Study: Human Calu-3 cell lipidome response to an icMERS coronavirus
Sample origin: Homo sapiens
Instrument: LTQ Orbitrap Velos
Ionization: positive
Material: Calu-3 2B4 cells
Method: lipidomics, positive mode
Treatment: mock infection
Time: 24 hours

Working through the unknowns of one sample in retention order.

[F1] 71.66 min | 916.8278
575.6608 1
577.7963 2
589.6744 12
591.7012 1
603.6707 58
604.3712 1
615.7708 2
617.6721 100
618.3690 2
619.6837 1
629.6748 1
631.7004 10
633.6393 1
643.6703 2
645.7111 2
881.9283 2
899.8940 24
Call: Best ion formula, uncertain: C58H110NO6+.

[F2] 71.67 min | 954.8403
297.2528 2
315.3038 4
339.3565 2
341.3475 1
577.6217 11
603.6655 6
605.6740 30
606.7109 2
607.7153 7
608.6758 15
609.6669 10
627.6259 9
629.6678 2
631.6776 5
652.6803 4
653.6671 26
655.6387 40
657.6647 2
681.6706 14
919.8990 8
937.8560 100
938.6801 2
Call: Best ion formula, uncertain: C61H112NO6+. A better scan would help confirm this.

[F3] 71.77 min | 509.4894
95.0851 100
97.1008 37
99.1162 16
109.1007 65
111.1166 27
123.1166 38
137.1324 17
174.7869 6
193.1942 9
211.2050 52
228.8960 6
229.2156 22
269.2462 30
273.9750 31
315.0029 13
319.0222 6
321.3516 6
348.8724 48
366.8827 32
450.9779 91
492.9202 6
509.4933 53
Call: Best ion formula, uncertain: C33H65O3+. A better scan would help confirm this. Estimated probability 0.80.
Peak formulas, by exact mass: 95.0851 = C7H11+ | 97.1008 = C7H13+ | 99.1162 = C7H15+ | 109.1007 = C8H13+ | 111.1166 = C8H15+ | 123.1166 = C9H15+ | 137.1324 = C10H17+ | 193.1942 = C14H25+ | 211.2050 = C14H27O+ | 229.2156 = C14H29O2+ | 269.2462 = C17H33O2+ | 321.3516 = C23H45+ | 509.4933 = precursor

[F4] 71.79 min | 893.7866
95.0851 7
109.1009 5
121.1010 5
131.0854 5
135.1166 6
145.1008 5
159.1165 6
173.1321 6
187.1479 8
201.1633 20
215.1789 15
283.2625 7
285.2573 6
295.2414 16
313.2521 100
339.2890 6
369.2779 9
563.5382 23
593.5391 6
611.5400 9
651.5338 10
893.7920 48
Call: Fragments with one fitting formula: 173.1321 C13H17+, 159.1165 C12H15+, 145.1008 C11H13+, 135.1166 C10H15+, 131.0854 C10H11+, 121.1010 C9H13+, 109.1009 C8H13+, 95.0851 C7H11+.

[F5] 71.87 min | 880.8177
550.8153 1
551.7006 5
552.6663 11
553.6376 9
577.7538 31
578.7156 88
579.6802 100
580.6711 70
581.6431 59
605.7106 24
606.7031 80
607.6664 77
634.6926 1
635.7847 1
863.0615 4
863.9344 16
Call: Best ion formula, uncertain: C55H108NO6+. What was isolated is the M+2 isotope of that ion.

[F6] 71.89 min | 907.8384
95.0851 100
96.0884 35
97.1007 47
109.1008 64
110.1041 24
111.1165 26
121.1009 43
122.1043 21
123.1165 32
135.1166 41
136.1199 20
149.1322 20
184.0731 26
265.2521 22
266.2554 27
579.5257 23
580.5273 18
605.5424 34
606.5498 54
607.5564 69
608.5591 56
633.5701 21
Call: Fragments with one fitting formula: 149.1322 C11H17+, 135.1166 C10H15+, 123.1165 C9H15+, 121.1009 C9H13+, 111.1165 C8H15+, 109.1008 C8H13+, 97.1007 C7H13+, 95.0851 C7H11+.

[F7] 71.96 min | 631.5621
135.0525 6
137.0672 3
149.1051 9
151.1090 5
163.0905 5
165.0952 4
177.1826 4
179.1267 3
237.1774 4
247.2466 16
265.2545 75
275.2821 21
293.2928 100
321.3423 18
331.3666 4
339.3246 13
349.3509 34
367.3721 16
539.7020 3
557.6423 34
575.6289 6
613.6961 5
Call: Best ion formula, uncertain: C41H75O4+. A better scan would help confirm this.

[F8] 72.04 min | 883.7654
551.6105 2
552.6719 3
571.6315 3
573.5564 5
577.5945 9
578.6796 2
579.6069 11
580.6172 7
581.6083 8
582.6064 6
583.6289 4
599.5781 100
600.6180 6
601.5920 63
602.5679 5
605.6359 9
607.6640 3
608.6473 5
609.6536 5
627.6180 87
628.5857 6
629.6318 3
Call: Composition C55H104NaO6+; not identified further. A better scan would help confirm this.
